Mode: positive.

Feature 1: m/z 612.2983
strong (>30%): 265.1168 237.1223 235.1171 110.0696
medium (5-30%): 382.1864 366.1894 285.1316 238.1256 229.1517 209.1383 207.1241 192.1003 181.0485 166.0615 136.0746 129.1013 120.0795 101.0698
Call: Low-mass fragments fit 136.0746 C8H10NO+, 129.1013 C6H13N2O+, 120.0795 C8H10N+, 101.0698 C4H9N2O+. It comes off at 3.9 min.

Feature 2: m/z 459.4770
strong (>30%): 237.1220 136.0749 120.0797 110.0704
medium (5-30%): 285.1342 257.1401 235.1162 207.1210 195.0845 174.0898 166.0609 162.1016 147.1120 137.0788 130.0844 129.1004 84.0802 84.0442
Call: Low-mass fragments fit 162.1016 C9H12N3+, 147.1120 C6H15N2O2+, 136.0749 C8H10NO+, 120.0797 C8H10N+, 110.0704 C5H8N3+, 84.0802 C5H10N+, 84.0442 C4H6NO+. It comes off at 3.9 min.

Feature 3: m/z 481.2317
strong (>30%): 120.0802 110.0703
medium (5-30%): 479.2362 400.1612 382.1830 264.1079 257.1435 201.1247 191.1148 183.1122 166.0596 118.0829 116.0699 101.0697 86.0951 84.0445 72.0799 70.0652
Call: Low-mass fragments fit 166.0596 C7H8N3O2+, 120.0802 C8H10N+, 116.0699 C5H10NO2+, 110.0703 C5H8N3+, 101.0697 C4H9N2O+, 72.0799 C4H10N+, 70.0652 C4H8N+. It comes off at 3.9 min.

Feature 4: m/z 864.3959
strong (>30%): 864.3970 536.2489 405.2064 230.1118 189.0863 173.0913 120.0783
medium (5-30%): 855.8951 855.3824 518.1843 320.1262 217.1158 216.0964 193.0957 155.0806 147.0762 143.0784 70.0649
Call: Low-mass fragments fit 173.0913 C7H13N2O3+, 155.0806 C7H11N2O2+, 70.0649 C4H8N+. It comes off at 3.9 min.

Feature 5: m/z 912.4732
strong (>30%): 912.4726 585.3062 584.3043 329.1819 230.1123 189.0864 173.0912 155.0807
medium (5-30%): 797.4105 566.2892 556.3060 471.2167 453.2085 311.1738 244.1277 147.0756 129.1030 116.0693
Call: Low-mass fragments fit 173.0912 C7H13N2O3+, 155.0807 C7H11N2O2+, 147.0756 C5H11N2O3+, 116.0693 C5H10NO2+. It comes off at 4.0 min.

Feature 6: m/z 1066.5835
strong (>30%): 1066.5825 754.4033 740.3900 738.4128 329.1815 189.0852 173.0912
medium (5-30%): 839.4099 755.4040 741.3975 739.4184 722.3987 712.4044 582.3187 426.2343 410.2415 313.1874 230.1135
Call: Low-mass fragments fit 173.0912 C7H13N2O3+. It comes off at 4.0 min.

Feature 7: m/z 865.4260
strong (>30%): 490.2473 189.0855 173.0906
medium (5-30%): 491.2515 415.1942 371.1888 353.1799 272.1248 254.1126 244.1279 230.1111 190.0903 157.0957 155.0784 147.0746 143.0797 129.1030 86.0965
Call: Low-mass fragments fit 173.0906 C7H13N2O3+, 86.0965 C5H12N+. It comes off at 4.0 min.

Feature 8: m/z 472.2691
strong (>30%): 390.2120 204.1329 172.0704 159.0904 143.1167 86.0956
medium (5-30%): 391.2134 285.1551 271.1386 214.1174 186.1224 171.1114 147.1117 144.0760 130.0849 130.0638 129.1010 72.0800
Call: Low-mass fragments fit 172.0704 C6H10N3O3+, 171.1114 C8H15N2O2+, 159.0904 C10H11N2+, 147.1117 C6H15N2O2+, 144.0760 C5H10N3O2+, 143.1167 C7H15N2O+, 130.0638 C9H8N+, 129.1010 C6H13N2O+, 86.0956 C5H12N+, 72.0800 C4H10N+. It comes off at 4.0 min.

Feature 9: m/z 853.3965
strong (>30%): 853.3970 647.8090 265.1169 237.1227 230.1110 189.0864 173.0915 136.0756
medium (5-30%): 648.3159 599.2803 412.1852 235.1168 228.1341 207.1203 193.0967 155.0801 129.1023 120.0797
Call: Low-mass fragments fit 173.0915 C7H13N2O3+, 155.0801 C7H11N2O2+, 120.0797 C8H10N+. It comes off at 4.0 min.

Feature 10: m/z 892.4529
strong (>30%): 531.2557 189.0866 173.0906 [C7H13N2O3+] 136.0754 [C8H10NO+]
medium (5-30%): 892.4413 [C44H62N9O11+ precursor] 532.2542 303.1713 263.1352 [C10H15N8O+] 230.1124 [C9H16N3O4+] 217.1199 [C12H15N3O+•] 193.0942 187.1053 181.0971 155.0803 [C7H11N2O2+] 147.0743 143.0823 129.1011 [C6H13N2O+] 86.0959 [C5H12N+]
Call: [M+H]+ of C44H61N9O11; a weak lead is CC(C)C(N)C(=O)NC(C(=O)NC(Cc1ccc(O)cc1)C(=O)N1CCCC1C(=O)NC(Cc1c[nH]c2ccccc12)C(=O)NC(C(=O)NC(CCC(N)=O)C(=O)O)C(C)O)C(C)C or something close to it. Confidence 0.67. It comes off at 4.0 min.
Possible structures for C44H61N9O11 [M+H]+ (probability): CC(C)C(N)C(=O)NC(C(=O)NC(Cc1ccc(O)cc1)C(=O)N1CCCC1C(=O)NC(Cc1c[nH]c2ccccc12)C(=O)NC(C(=O)NC(CCC(N)=O)C(=O)O)C(C)O)C(C)C (67%); none of these (33%)

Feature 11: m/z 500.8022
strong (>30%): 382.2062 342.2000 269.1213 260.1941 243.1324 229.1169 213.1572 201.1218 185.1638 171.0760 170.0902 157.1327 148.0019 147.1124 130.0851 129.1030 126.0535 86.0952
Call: Low-mass fragments fit 157.1327 C8H17N2O+, 147.1124 C6H15N2O2+, 130.0851 C6H12NO2+. It comes off at 4.1 min.

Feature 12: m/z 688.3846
strong (>30%): 444.2090 [C20H32N2O9+•] 426.1917 [C13H28N7O9+] 343.1600 [C14H23N4O6+] 230.0753 [C8H12N3O5+] 215.1381 [C10H19N2O3+]
medium (5-30%): 647.2073 539.2795 [C24H39N6O8+] 329.1797 230.1138 [C10H12N7+] 202.0814 189.0877 [C8H9N6+] 187.1440 [C9H19N2O2+] 184.0699 [C7H10N3O3+] 173.0914 [C7H13N2O3+] 155.0804 [C7H11N2O2+] 136.0761 116.0700 [C5H10NO2+] 86.0954 [C5H12N+]
Call: Likely formula C30H53N7O11 ([M+H]+, ion C30H54N7O11+). A better scan would help confirm this. Confidence 0.89. It comes off at 4.2 min.

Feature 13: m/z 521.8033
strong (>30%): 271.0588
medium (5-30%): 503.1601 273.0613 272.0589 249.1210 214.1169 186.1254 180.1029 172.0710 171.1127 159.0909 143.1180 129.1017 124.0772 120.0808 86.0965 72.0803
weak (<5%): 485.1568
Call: Low-mass fragments fit 172.0710 C6H10N3O3+, 159.0909 C10H11N2+, 129.1017 C6H13N2O+, 86.0965 C5H12N+, 72.0803 C4H10N+. It comes off at 4.2 min.

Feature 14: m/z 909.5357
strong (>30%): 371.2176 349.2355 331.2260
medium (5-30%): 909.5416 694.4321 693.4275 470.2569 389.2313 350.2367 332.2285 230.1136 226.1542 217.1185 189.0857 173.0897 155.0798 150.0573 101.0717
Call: Unknown. It comes off at 4.3 min.

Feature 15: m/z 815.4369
strong (>30%): 815.4377 [C38H59N10O10+ precursor] 740.4078 554.3278 537.3019 526.3336 509.3062 441.2445 438.2341 [C21H28N9O2+] 424.2176 342.1762 285.1543 271.1391 262.1173 [C13H16N3O3+] 245.0920 239.1740 [C13H23N2O2+] 172.0715 [C6H10N3O3+] 171.1116 [C8H15N2O2+] 159.0904 [C10H11N2+]
Call: Likely formula C38H58N10O10 ([M+H]+, ion C38H59N10O10+). Confidence 0.88. It comes off at 4.3 min.

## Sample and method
Organism or sample type: Acinonyx jubatus
MS platform: maXis
Preparation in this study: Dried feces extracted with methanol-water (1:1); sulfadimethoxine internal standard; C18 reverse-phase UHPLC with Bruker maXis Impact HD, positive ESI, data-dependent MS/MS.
Time: Pre-transition
Treatment: diet change to new meat diet
Health: healthy
Material: feces
Method: C18 positive ESI maXis
Data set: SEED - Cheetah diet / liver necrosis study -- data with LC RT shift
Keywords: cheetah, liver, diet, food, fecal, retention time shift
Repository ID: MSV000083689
